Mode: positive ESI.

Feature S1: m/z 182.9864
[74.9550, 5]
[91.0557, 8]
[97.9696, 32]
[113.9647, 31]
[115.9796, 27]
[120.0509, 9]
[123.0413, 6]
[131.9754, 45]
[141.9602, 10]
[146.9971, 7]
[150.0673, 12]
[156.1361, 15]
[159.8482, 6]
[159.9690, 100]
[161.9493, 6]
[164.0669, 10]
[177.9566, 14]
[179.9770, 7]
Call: Likely inorganic or metal-containing ion. Confidence 0.80. Elutes at 0.8 min.

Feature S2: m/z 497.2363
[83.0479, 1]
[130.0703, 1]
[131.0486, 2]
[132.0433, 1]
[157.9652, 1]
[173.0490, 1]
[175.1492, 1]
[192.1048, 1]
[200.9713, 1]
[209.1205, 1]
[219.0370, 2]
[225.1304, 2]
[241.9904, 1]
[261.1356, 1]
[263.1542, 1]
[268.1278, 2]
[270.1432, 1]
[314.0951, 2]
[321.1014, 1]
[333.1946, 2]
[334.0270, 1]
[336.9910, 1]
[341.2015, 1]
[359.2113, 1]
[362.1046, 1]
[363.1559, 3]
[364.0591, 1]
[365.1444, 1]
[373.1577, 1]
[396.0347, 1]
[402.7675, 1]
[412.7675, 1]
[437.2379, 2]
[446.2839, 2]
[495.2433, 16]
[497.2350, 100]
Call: Best ion formula, uncertain: C20H42KO11+. This ion alone may not settle the call. Elutes at 0.8 min.

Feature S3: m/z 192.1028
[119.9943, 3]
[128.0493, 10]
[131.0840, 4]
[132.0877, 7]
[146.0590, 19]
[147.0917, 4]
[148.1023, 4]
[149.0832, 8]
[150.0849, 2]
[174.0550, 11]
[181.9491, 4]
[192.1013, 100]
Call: Best ion formula, uncertain: C11H14NO2+. Elutes at 0.7 min.

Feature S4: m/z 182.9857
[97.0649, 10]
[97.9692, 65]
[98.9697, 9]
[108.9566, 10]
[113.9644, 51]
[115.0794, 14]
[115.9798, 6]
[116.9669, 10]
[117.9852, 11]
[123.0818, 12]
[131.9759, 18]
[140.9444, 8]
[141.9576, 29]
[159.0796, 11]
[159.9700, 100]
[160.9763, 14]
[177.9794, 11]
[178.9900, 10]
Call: Likely inorganic or metal-containing ion. Confidence 0.80. Elutes at 0.9 min.

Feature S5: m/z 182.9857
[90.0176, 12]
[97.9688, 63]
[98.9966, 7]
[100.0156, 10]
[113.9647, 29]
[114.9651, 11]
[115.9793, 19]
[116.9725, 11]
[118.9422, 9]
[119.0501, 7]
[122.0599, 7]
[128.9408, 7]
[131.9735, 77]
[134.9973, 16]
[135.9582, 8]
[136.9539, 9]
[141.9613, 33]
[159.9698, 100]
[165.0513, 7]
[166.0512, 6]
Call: Likely inorganic or metal-containing ion. Confidence 0.80. Elutes at 1.0 min.

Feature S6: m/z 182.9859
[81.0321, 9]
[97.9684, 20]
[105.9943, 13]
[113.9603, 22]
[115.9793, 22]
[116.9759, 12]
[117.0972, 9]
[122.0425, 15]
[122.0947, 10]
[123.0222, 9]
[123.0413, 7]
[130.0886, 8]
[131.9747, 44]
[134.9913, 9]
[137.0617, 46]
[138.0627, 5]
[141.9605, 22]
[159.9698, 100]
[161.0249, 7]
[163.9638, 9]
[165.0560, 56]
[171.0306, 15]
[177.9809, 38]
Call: Likely inorganic or metal-containing ion. A better scan would help confirm this. Confidence 0.72. Elutes at 0.7 min.

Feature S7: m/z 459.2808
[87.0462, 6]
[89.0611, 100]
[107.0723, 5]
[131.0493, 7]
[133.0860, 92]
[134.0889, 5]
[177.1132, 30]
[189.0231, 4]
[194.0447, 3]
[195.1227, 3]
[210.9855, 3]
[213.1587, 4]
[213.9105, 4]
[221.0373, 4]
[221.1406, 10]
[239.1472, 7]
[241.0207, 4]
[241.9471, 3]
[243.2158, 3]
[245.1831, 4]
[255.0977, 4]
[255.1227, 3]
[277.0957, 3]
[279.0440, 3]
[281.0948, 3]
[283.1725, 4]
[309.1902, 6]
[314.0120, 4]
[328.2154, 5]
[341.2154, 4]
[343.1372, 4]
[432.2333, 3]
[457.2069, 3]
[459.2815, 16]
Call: Likely decaethylene glycol, OCCOCCOCCOCCOCCOCCOCCOCCOCCOCCO or a close isomer (C20H42O11, [M+H]+). Class: Organooxygen compounds. Confidence 0.82. Elutes at 0.7 min.
Candidates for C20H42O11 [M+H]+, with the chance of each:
- decaethylene glycol, OCCOCCOCCOCCOCCOCCOCCOCCOCCOCCO (43%)
- other (57%)
Peaks:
- m/z 459.2815 C20H43O11+ precursor
- m/z 309.1902 C14H29O7+
- m/z 221.1406 C10H21O5+
- m/z 177.1132 C8H17O4+
- m/z 133.0860 C6H13O3+
- m/z 131.0493 C9H7O+
- m/z 89.0611 C4H9O2+

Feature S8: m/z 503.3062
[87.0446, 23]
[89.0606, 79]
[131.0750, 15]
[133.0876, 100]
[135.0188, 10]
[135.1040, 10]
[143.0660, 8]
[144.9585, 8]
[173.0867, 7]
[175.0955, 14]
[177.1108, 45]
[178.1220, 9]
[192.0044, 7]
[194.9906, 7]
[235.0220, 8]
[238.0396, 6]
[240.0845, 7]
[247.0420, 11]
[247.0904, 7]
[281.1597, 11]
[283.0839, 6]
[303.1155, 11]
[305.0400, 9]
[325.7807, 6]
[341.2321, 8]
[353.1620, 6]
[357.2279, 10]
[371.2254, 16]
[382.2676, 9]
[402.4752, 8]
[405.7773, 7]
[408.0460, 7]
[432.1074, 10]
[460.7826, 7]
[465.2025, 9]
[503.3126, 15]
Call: Ion formula C22H47O12+; adduct and structure open. A better scan would help confirm this. Elutes at 1.0 min.

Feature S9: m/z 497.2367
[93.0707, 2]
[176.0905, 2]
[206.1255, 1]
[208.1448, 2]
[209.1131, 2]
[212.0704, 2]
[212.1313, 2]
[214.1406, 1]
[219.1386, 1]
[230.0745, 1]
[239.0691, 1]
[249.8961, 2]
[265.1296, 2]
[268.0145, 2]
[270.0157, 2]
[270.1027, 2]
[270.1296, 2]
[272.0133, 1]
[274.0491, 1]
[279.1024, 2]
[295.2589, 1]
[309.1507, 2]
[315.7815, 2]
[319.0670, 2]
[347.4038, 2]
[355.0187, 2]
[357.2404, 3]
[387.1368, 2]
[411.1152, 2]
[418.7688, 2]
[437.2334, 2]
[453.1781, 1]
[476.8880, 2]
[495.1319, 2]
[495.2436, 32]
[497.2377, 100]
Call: Best ion formula, uncertain: C20H42KO11+. This ion alone may not settle the call. Elutes at 0.8 min.

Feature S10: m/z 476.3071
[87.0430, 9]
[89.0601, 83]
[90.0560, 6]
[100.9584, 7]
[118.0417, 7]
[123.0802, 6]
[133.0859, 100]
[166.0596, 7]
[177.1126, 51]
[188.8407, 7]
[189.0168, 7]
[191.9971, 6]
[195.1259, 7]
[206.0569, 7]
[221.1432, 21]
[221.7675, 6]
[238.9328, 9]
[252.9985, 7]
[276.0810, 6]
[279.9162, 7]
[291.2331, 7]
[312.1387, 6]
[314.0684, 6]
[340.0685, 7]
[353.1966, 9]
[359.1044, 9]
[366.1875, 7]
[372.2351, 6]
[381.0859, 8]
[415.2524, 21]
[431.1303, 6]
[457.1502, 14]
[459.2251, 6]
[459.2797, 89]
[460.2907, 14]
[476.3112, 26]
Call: Best ion formula, uncertain: C20H46NO11+. Confidence 0.75. Elutes at 0.7 min.
Peaks:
- m/z 476.3112 C20H46NO11+ precursor
- m/z 459.2797 C20H43O11+
- m/z 415.2524 C18H39O10+
- m/z 221.1432 C13H19NO2+•
- m/z 177.1126 C8H17O4+
- m/z 133.0859 C6H13O3+
- m/z 123.0802 C8H11O+
- m/z 89.0601 C4H9O2+

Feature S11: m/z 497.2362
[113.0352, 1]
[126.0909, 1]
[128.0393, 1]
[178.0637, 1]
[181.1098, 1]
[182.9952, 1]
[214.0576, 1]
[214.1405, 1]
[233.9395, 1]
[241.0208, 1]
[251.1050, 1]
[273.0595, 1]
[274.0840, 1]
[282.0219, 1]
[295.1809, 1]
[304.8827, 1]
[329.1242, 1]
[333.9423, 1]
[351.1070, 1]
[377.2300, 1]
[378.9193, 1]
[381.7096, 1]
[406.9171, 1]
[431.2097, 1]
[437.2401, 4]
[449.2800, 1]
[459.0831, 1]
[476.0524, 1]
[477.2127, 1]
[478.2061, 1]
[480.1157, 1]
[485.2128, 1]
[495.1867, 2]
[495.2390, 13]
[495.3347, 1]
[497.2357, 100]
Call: Best ion formula, uncertain: C20H42KO11+. This ion alone may not settle the call. Elutes at 0.8 min.

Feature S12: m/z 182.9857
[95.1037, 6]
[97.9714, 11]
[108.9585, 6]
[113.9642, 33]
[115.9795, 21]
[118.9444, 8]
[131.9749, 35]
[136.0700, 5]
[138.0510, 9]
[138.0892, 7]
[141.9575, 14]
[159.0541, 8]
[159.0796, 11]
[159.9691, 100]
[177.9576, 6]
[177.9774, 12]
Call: Likely inorganic or metal-containing ion. Confidence 0.80. Elutes at 0.9 min.

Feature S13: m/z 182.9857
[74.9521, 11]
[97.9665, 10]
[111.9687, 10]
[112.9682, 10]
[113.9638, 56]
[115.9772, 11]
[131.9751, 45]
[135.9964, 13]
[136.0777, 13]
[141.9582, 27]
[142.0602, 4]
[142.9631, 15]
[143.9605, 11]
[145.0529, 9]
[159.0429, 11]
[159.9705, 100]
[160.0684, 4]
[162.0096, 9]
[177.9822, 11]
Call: Likely inorganic or metal-containing ion. Confidence 0.80. Elutes at 0.8 min.

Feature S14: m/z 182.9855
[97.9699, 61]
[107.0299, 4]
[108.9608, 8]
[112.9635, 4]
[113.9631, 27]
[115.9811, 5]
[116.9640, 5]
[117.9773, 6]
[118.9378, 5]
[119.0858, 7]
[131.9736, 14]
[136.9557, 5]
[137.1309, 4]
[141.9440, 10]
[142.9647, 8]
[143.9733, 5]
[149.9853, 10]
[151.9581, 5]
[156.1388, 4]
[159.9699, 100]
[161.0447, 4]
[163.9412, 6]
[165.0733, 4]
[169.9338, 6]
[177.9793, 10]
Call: Likely inorganic or metal-containing ion. Confidence 0.80. Elutes at 1.0 min.

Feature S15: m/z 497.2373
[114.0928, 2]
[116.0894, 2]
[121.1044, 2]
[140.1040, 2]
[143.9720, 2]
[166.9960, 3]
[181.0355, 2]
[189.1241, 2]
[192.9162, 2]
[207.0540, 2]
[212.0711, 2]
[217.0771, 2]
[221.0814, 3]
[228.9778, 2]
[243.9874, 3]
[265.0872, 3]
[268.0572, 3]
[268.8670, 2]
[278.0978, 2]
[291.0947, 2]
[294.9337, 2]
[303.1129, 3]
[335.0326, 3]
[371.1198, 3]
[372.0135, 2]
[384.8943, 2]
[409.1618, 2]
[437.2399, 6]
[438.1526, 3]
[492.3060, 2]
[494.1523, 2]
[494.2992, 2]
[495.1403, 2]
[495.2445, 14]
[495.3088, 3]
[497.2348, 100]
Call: Best ion formula, uncertain: C20H42KO11+. This ion alone may not settle the call. Elutes at 0.7 min.

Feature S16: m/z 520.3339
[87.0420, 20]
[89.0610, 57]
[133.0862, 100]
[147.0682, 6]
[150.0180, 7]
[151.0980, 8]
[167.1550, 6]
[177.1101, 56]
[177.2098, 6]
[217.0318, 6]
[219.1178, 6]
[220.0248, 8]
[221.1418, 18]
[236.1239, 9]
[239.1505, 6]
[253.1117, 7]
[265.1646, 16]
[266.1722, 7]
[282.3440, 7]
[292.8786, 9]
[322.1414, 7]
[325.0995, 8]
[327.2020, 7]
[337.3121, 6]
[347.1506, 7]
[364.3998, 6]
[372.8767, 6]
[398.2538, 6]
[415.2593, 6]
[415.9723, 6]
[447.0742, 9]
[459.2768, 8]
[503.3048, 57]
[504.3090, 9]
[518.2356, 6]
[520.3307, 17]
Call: [M+NH4]+ of C22H46O12; best candidate, uncertain: undecaethylene glycol, OCCOCCOCCOCCOCCOCCOCCOCCOCCOCCOCCO. This ion alone may not settle the call. Confidence 0.55. Elutes at 1.0 min.
Peaks:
- m/z 520.3307 C22H50NO12+ precursor
- m/z 503.3048 C22H47O12+
- m/z 327.2020 C14H31O8+
- m/z 265.1646 C12H25O6+
- m/z 239.1505 C10H23O6+
- m/z 221.1418 C13H19NO2+•
- m/z 219.1178 C17H15+
- m/z 151.0980 C6H15O4+
- m/z 150.0180 C7H4NO3+
- m/z 133.0862 C6H13O3+
- m/z 89.0610 C4H9O2+

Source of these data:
Organism or sample type: Homo sapiens
Acquired on: maXis
Preparation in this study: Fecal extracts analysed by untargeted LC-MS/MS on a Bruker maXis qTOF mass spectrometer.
Plant types per week: fewer than 5
Material: feces
Method: maXis qTOF LC-MS/MS
Project: Feature-Based Molecular Networking Workshop - American Gut subset with metadata for plant consumption
